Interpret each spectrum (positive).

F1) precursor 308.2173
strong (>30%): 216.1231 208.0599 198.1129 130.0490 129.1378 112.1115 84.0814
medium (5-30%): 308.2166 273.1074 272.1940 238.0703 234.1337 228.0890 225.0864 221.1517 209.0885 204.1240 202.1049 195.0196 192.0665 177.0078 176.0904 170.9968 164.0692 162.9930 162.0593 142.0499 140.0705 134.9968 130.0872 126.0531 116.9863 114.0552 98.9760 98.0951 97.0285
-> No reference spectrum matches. Formula: undetermined. Mass differences fit 2 H2O to 272.1940. Fragments with one fitting formula: 129.1378 C7H17N2+, 114.0552 C5H8NO2+, 112.1115 C7H14N+, 98.0951 C6H12N+, 84.0814 C5H10N+. Eluted at 0.2 min.

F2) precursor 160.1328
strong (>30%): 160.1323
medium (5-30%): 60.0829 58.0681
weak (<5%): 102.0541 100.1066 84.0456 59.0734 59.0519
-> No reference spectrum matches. Formula: undetermined. Fragments with one fitting formula: 102.0541 C4H8NO2+. Eluted at 0.3 min.

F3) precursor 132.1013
strong (>30%): 86.0966 [C5H12N+] 84.0819 [C5H10N+] 84.0450 [C4H6NO+]
medium (5-30%): 87.0991
weak (<5%): 130.0818 85.0467 73.0315
-> [M+H]+ of C6H13NO2; a weak lead is Leucine, CC(C)CC(N)C(=O)O or something close to it. Likely class: Carboxylic acids and derivatives. Eluted at 0.4 min.
Possible structures for C6H13NO2 [M+H]+ (probability): Leucine, CC(C)CC(N)C(=O)O: 61%; Isoleucine, CCC(C)C(N)C(=O)O: 5%; none of these: 34%

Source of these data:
Source given for the study: food metagenome
Mass spectrometer: maXis
Preparation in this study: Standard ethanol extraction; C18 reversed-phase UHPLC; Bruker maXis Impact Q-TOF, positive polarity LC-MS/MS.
Sample metadata: extract: ethanol; method: C18 RP-UHPLC, positive mode, maXis Impact; treatment: raw; material: white asparagus
Project: GFOP - Food - Plate12 fruit vegetable
Tags: Global FoodOmics, food, fruit, vegetable, GFOP, metabolome
